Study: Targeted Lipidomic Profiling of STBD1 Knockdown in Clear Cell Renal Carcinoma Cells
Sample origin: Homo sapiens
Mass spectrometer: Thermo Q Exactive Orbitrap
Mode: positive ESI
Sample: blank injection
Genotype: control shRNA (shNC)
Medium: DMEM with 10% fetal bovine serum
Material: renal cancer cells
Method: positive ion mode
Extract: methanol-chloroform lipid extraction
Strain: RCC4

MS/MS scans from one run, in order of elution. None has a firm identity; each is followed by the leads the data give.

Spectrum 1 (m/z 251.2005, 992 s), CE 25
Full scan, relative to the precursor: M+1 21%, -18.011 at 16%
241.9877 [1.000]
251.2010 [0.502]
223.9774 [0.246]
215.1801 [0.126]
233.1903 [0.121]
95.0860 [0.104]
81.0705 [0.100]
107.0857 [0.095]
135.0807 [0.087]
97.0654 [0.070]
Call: Composition C16H27O2+; not identified further.

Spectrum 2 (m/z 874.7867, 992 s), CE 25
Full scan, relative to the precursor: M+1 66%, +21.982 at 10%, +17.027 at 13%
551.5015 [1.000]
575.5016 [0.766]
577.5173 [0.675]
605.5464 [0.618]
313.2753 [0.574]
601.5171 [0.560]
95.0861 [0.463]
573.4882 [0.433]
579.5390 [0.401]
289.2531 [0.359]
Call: Composition C55H104NO6+; not identified further.

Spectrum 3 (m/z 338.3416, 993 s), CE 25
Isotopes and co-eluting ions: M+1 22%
338.3420 [1.000] (precursor)
88.1127 [0.510] (C5H14N+)
97.1018 [0.385] (C7H13+)
321.3139 [0.320]
303.3061 [0.299] (C22H39+ (loss of H2O + NH3))
83.0862 [0.294] (C6H11+)
111.1173 [0.208] (C8H15+)
95.0860 [0.175] (C7H11+)
114.0919 [0.170] (C6H12NO+)
121.1016 [0.155] (C9H13+)
Call: Likely formula C22H43NO ([M+H]+, ion C22H44NO+). Estimated probability 0.94.

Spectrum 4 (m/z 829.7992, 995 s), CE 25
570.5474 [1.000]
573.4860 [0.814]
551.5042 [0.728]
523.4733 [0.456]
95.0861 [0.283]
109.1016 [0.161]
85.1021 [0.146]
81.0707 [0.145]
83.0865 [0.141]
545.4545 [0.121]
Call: Low-mass fragments fit 109.1016 C8H13+, 95.0861 C7H11+, 85.1021 C6H13+, 83.0865 C6H11+, 81.0707 C6H9+. The spectrum may be mixed.

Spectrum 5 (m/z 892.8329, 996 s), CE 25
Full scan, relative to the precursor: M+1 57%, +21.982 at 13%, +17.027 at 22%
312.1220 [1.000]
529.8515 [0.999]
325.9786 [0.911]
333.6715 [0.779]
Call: Tentative composition C56H110NO6+. This scan alone may not settle the call. Much of the strong signal is not assigned to this ion.

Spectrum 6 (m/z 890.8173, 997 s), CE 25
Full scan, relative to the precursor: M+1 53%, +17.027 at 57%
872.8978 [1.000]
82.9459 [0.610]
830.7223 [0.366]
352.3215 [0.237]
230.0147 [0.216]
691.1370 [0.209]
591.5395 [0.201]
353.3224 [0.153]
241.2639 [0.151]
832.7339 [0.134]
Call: Tentative composition C56H108NO6+. Much of the strong signal is not assigned to this ion.

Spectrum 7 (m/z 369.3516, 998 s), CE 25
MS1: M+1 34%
369.3517 [1.000] (precursor)
161.1326 [0.383] (C12H17+)
147.1168 [0.247] (C11H15+)
175.1479 [0.197]
135.1171 [0.177] (C10H15+)
95.0862 [0.176] (C7H11+)
109.1018 [0.169] (C8H13+)
149.1327 [0.168] (C11H17+)
81.0707 [0.148] (C6H9+)
243.2110 [0.121]
Call: [M+H-H2O]+ of C27H46O; best candidate, uncertain: Cholesterol, CC(C)CCCC(C)C1CCC2C3CC=C4CC(O)CCC4(C)C3CCC12C. Likely class: Steroids and steroid derivatives. Estimated probability 0.54.
Chance of each structure for C27H46O [M+H-H2O]+: Cholesterol, CC(C)CCCC(C)C1CCC2C3CC=C4CC(O)CCC4(C)C3CCC12C: 54%; something else: 46%

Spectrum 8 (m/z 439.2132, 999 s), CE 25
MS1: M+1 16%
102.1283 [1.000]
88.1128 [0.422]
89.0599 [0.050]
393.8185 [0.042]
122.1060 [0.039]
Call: Formula candidates: C27H27N4O2+ (82% of fragment height). If right, neutral C27H26N4O2, [M+H]+. Under C27H27N4O2+: assigned ions: 102.1283 C6H16N+, 88.1128 C5H14N+.
